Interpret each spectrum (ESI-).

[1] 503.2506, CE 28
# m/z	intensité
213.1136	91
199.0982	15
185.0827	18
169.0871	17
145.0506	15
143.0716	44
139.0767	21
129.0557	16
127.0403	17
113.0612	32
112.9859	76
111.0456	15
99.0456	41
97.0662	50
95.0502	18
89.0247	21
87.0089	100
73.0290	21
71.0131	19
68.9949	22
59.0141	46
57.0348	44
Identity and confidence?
Tentative composition C24H39O11-. The spectrum may be mixed. Observed at 91 s.
Peak formulas, by exact mass: 57.0348 C3H5O- | 59.0141 C2H3O2- | 71.0131 C3H3O2- | 73.0290 C3H5O2- | 87.0089 C3H3O3- | 89.0247 C3H5O3- | 95.0502 C6H7O- | 97.0662 C6H9O- | 99.0456 C5H7O2- | 111.0456 C6H7O2- | 113.0612 C6H9O2- | 127.0403 C6H7O3- | 129.0557 C6H9O3- | 139.0767 C8H11O2- | 143.0716 C7H11O3- | 145.0506 C6H9O4- | 169.0871 C9H13O3- | 185.0827 C9H13O4- | 199.0982 C10H15O4- | 213.1136 C11H17O4-

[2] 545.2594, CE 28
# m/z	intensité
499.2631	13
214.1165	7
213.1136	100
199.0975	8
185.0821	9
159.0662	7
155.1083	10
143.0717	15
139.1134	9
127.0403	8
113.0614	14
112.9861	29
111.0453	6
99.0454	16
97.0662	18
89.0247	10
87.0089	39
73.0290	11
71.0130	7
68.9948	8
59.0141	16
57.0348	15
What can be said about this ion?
Small ions: 155.1083 C9H15O2-, 143.0717 C7H11O3-, 139.1134 C9H15O-, 127.0403 C6H7O3-, 113.0614 C6H9O2-, 111.0453 C6H7O2-, 99.0454 C5H7O2-, 97.0662 C6H9O-, 89.0247 C3H5O3-, 87.0089 C3H3O3-, 73.0290 C3H5O2-, 59.0141 C2H3O2-, 57.0348 C3H5O-. The spectrum may be mixed. Observed at 92 s.

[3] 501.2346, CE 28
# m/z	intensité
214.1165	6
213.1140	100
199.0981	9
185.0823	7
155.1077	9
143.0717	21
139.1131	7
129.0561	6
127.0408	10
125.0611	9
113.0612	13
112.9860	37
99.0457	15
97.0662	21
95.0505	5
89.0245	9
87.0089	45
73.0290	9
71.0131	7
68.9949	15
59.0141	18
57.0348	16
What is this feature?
Tentative composition C24H37O11-. The spectrum may be mixed. Observed at 92 s.
Peak formulas, by exact mass: 57.0348 C3H5O- | 59.0141 C2H3O2- | 71.0131 C3H3O2- | 73.0290 C3H5O2- | 87.0089 C3H3O3- | 89.0245 C3H5O3- | 95.0505 C6H7O- | 97.0662 C6H9O- | 99.0457 C5H7O2- | 113.0612 C6H9O2- | 125.0611 C7H9O2- | 127.0408 C6H7O3- | 129.0561 C6H9O3- | 139.1131 C9H15O- | 143.0717 C7H11O3- | 155.1077 C9H15O2- | 185.0823 C9H13O4- | 199.0981 C10H15O4- | 213.1140 C11H17O4-

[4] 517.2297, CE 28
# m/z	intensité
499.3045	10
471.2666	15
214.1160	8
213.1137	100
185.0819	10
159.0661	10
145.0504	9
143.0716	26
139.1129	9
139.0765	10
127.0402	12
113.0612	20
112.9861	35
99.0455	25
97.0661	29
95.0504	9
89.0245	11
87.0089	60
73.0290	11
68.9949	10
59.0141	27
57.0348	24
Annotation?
Tentative composition C24H37O12-. The spectrum may be mixed. Observed at 93 s.
Peak formulas, by exact mass: 57.0348 C3H5O- | 59.0141 C2H3O2- | 73.0290 C3H5O2- | 87.0089 C3H3O3- | 89.0245 C3H5O3- | 95.0504 C6H7O- | 97.0661 C6H9O- | 99.0455 C5H7O2- | 113.0612 C6H9O2- | 127.0402 C6H7O3- | 139.0765 C8H11O2- | 139.1129 C9H15O- | 143.0716 C7H11O3- | 145.0504 C6H9O4- | 159.0661 C7H11O4- | 185.0819 C9H13O4- | 213.1137 C11H17O4-

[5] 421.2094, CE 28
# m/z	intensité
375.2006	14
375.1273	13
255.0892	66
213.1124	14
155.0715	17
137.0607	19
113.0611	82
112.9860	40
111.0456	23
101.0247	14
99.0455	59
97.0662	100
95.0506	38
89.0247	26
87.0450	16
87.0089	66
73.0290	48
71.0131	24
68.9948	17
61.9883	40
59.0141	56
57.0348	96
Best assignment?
Small ions: 155.0715 C8H11O3-, 113.0611 C6H9O2-, 111.0456 C6H7O2-, 101.0247 C4H5O3-, 99.0455 C5H7O2-, 97.0662 C6H9O-, 95.0506 C6H7O-, 89.0247 C3H5O3-, 87.0450 C4H7O2-, 87.0089 C3H3O3-, 73.0290 C3H5O2-, 59.0141 C2H3O2-, 57.0348 C3H5O-. Possible markers: 89.0247 (lactate). Tentative formulas, best first: C20H29N4O6- 0.44. The spectrum may be mixed. Observed at 93 s.

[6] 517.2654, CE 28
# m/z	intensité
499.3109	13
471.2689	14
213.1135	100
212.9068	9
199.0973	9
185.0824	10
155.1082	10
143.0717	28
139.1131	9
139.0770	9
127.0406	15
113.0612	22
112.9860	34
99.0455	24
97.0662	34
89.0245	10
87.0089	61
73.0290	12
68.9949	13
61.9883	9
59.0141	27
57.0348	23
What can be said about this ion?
Tentative composition C25H41O11-. The spectrum may be mixed. Observed at 93 s.
Peak formulas, by exact mass: 57.0348 C3H5O- | 59.0141 C2H3O2- | 73.0290 C3H5O2- | 87.0089 C3H3O3- | 89.0245 C3H5O3- | 97.0662 C6H9O- | 99.0455 C5H7O2- | 113.0612 C6H9O2- | 127.0406 C6H7O3- | 139.0770 C8H11O2- | 139.1131 C9H15O- | 143.0717 C7H11O3- | 155.1082 C9H15O2- | 185.0824 C9H13O4- | 199.0973 C10H15O4- | 213.1135 C11H17O4-

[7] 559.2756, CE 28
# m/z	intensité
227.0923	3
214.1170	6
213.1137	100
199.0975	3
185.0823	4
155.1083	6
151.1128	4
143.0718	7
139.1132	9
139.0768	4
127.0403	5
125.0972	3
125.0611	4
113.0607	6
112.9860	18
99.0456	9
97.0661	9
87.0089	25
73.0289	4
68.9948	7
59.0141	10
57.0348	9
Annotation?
Small ions: 155.1083 C9H15O2-, 143.0718 C7H11O3-, 139.1132 C9H15O-, 113.0607 C6H9O2-, 99.0456 C5H7O2-, 97.0661 C6H9O-, 87.0089 C3H3O3-, 59.0141 C2H3O2-, 57.0348 C3H5O-. The spectrum may be mixed. Observed at 93 s.

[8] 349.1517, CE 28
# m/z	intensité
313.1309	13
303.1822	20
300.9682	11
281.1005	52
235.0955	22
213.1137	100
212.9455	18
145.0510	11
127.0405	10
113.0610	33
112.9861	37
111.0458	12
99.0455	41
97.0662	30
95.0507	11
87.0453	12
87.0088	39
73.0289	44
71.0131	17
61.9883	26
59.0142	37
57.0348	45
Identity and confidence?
Small ions: 145.0510 C6H9O4-, 127.0405 C6H7O3-, 113.0610 C6H9O2-, 111.0458 C6H7O2-, 99.0455 C5H7O2-, 97.0662 C6H9O-, 95.0507 C6H7O-, 87.0453 C4H7O2-, 87.0088 C3H3O3-, 59.0142 C2H3O2-, 57.0348 C3H5O-. The spectrum may be mixed. Observed at 93 s.

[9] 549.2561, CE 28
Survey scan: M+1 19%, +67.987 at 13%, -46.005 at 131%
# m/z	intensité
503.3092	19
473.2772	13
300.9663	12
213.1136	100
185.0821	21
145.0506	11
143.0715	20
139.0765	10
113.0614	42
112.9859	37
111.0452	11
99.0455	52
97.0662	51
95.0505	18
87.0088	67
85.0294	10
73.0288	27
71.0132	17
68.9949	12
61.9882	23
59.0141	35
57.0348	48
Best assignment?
Tentative composition C25H41O13-. Another ion of the same compound would help confirm this. Observed at 94 s.
Peak formulas, by exact mass: 57.0348 C3H5O- | 59.0141 C2H3O2- | 71.0132 C3H3O2- | 73.0288 C3H5O2- | 85.0294 C4H5O2- | 87.0088 C3H3O3- | 95.0505 C6H7O- | 97.0662 C6H9O- | 99.0455 C5H7O2- | 111.0452 C6H7O2- | 113.0614 C6H9O2- | 139.0765 C8H11O2- | 143.0715 C7H11O3- | 145.0506 C6H9O4- | 185.0821 C9H13O4- | 213.1136 C11H17O4-

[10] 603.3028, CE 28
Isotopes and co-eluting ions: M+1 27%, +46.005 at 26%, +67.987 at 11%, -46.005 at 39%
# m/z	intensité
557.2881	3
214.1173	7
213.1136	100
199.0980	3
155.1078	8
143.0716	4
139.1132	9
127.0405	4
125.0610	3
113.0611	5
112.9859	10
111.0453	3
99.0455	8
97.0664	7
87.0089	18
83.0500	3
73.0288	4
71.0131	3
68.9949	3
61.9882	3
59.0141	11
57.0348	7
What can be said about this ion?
Small ions: 155.1078 C9H15O2-, 139.1132 C9H15O-, 113.0611 C6H9O2-, 99.0455 C5H7O2-, 97.0664 C6H9O-, 87.0089 C3H3O3-, 59.0141 C2H3O2-, 57.0348 C3H5O-. Observed at 94 s.

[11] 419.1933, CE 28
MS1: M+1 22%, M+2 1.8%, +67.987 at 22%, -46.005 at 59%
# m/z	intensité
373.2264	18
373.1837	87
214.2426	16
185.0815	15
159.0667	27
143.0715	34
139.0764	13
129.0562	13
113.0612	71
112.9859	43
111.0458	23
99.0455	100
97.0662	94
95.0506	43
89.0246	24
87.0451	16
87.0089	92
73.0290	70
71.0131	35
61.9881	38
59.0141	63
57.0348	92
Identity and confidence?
Tentative composition C19H31O10-. Observed at 94 s.
Peak formulas, by exact mass: 57.0348 C3H5O- | 59.0141 C2H3O2- | 71.0131 C3H3O2- | 73.0290 C3H5O2- | 87.0089 C3H3O3- | 87.0451 C4H7O2- | 89.0246 C3H5O3- | 95.0506 C6H7O- | 97.0662 C6H9O- | 99.0455 C5H7O2- | 111.0458 C6H7O2- | 113.0612 C6H9O2- | 129.0562 C6H9O3- | 139.0764 C8H11O2- | 143.0715 C7H11O3- | 159.0667 C7H11O4- | 185.0815 C9H13O4-

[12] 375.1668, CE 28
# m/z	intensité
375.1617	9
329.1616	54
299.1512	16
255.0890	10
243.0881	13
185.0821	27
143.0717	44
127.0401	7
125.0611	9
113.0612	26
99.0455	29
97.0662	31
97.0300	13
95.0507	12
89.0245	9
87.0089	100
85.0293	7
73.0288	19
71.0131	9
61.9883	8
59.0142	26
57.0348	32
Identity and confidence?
Tentative composition C17H27O9-. The spectrum may be mixed. Observed at 94 s.
Peak formulas, by exact mass: 57.0348 C3H5O- | 59.0142 C2H3O2- | 71.0131 C3H3O2- | 73.0288 C3H5O2- | 85.0293 C4H5O2- | 87.0089 C3H3O3- | 89.0245 C3H5O3- | 95.0507 C6H7O- | 97.0300 C5H5O2- | 97.0662 C6H9O- | 99.0455 C5H7O2- | 113.0612 C6H9O2- | 125.0611 C7H9O2- | 127.0401 C6H7O3- | 143.0717 C7H11O3- | 185.0821 C9H13O4- | 243.0881 C11H15O6- | 299.1512 C15H23O6- (C2H4O3 lost) | 329.1616 C16H25O7- (CH2O2 lost)

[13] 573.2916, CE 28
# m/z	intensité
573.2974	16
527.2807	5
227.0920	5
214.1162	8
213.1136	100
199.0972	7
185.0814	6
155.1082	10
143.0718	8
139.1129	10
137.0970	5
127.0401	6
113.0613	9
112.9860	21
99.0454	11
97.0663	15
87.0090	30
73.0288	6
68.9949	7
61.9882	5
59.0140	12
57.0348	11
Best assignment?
Tentative composition C28H45O12-. Another ion of the same compound would help confirm this. The spectrum may be mixed. Observed at 95 s.
Peak formulas, by exact mass: 57.0348 C3H5O- | 59.0140 C2H3O2- | 73.0288 C3H5O2- | 87.0090 C3H3O3- | 97.0663 C6H9O- | 99.0454 C5H7O2- | 113.0613 C6H9O2- | 127.0401 C6H7O3- | 137.0970 C9H13O- | 139.1129 C9H15O- | 143.0718 C7H11O3- | 155.1082 C9H15O2- | 185.0814 C9H13O4- | 199.0972 C10H15O4- | 213.1136 C11H17O4- | 227.0920 C11H15O5- | 573.2974 C28H45O12- precursor

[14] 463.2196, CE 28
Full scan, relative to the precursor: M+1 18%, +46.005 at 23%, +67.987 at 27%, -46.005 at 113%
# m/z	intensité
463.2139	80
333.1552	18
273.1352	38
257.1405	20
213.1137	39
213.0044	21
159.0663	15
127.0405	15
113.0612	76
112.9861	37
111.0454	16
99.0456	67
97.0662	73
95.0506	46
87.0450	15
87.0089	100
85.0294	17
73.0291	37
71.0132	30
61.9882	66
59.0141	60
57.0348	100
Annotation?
Small ions: 127.0405 C6H7O3-, 113.0612 C6H9O2-, 111.0454 C6H7O2-, 99.0456 C5H7O2-, 97.0662 C6H9O-, 95.0506 C6H7O-, 87.0450 C4H7O2-, 87.0089 C3H3O3-, 85.0294 C4H5O2-, 73.0291 C3H5O2-, 59.0141 C2H3O2-, 57.0348 C3H5O-. Tentative formulas, best first: C22H31N4O7- 0.09. Observed at 95 s.

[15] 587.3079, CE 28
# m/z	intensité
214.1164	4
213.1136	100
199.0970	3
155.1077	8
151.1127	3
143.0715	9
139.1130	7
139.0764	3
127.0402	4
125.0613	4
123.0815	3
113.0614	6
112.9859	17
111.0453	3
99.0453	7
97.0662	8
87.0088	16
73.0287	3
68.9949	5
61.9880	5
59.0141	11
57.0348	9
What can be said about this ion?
Tentative composition C29H47O12-. The call may need more than this one scan. The spectrum may be mixed. Observed at 96 s.
Peak formulas, by exact mass: 57.0348 C3H5O- | 59.0141 C2H3O2- | 87.0088 C3H3O3- | 97.0662 C6H9O- | 99.0453 C5H7O2- | 113.0614 C6H9O2- | 139.1130 C9H15O- | 143.0715 C7H11O3- | 155.1077 C9H15O2- | 213.1136 C11H17O4-

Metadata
Source: Mus musculus
MS platform: Thermo Q Exactive HF hybrid Orbitrap
Preparation in this study: Liver homogenised in PBS, SPLASH internal standards, Bligh-Dyer extraction, resuspended in methanol:chloroform 9:1; Vanquish UHPLC with Q Exactive HF, data-dependent acquisition, positive and negative ESI.
Study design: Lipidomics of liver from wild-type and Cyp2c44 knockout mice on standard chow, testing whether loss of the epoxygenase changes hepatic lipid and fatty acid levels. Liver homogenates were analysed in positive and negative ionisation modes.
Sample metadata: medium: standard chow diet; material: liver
Project: Untargeted lipidomics of WT and Cyp2c44(-/-) mice liver.
